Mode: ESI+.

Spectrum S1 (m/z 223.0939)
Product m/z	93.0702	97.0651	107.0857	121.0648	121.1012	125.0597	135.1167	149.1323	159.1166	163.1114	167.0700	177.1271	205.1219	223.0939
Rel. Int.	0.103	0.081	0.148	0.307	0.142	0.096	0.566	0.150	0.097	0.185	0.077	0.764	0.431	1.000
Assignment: Composition C10H16NaO4+; not identified further. Another ion of the same compound would help confirm this. tR 4.4 min.

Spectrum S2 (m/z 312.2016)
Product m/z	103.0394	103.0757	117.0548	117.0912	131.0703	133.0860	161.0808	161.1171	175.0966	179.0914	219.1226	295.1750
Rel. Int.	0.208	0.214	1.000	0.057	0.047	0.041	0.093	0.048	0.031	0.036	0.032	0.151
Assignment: Precursor loses NH3 to 295.1750. Peaks explained: 295.1750 C13H27O7+, 117.0548 C5H9O3+, 103.0757 C5H11O2+, 103.0394 C4H7O3+. [M+NH4]+ of C13H26O7; a weak lead is CCOC(=O)COCCOCCOCCOCCOC or something close to it. Estimated probability 0.50. tR 4.4 min.
Structure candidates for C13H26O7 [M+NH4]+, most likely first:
CCOCCOCCOCCOCCOCC(=O)OC (23%)
CCOC(=O)COCCOCCOCCOCCOC (6%)
none of these (71%)

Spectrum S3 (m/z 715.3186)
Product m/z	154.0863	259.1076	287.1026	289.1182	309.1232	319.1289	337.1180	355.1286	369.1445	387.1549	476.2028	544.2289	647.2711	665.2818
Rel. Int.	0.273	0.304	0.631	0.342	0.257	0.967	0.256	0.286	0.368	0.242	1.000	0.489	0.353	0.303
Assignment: Small ions: 154.0863 C8H12NO2+. Tentative formulas, best first: C35H47N4O12+ (score 0.40, explains 100%). tR 4.4 min.

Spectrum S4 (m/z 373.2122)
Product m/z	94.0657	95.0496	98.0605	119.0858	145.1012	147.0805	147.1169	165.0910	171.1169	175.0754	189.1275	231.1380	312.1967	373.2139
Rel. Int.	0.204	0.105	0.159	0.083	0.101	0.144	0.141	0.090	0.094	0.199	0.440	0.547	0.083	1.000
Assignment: Small ions: 171.1169 C13H15+, 165.0910 C10H13O2+, 147.1169 C11H15+, 119.0858 C9H11+, 98.0605 C5H8NO+, 95.0496 C6H7O+. tR 4.5 min.

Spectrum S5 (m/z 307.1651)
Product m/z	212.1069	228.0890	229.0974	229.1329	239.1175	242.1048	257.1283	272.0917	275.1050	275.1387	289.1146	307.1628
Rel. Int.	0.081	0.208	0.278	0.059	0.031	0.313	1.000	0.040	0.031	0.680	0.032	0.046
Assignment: Precursor loses CH4O to 275.1387. Best ion formula, uncertain: C16H23N2O4+. Estimated probability 0.82. tR 4.5 min.

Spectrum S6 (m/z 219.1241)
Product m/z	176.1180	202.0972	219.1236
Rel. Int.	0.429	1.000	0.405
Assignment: Precursor loses NH3 to 202.0972, HNCO to 176.1180. Fragments: 202.0972 C11H12N3O+, 176.1180 C10H14N3+. Ion C11H15N4O+, likely [M+H]+ of C11H14N4O; structure open. Estimated probability 0.87. tR 4.5 min.

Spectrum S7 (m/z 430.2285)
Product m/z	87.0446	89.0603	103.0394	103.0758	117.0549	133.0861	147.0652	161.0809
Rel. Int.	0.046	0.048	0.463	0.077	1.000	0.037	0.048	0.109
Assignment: Fragment formulas: 161.0809 C7H13O4+, 117.0549 C5H9O3+, 103.0394 C4H7O3+. [M+NH4]+ of C17H32O11, probably COC(=O)COCCOCCOCCOCCOCCOCCOCC(=O)O. Class: Carboxylic acids and derivatives. Estimated probability 0.74. tR 4.5 min.
Structure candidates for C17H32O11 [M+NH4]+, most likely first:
COC(=O)COCCOCCOCCOCCOCCOCCOCC(=O)O (74%)
none of these (26%)

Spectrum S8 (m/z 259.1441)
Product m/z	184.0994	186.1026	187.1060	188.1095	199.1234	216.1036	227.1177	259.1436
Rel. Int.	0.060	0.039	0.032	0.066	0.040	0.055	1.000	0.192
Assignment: Precursor loses CH4O to 227.1177. Assigned ions: 227.1177 C14H15N2O+, 199.1234 C13H15N2+. Ion C15H19N2O2+, likely [M+H]+ of C15H18N2O2; structure open. Estimated probability 0.85. tR 4.5 min.

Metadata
Species named by the depositors: Bacillariophyta
Mass spectrometer: Q Exactive
Preparation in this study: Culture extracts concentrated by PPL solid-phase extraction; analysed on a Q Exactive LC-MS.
Extract: PPL solid-phase extraction
Study: Non-targeted metabolomics of diatom culture extracts
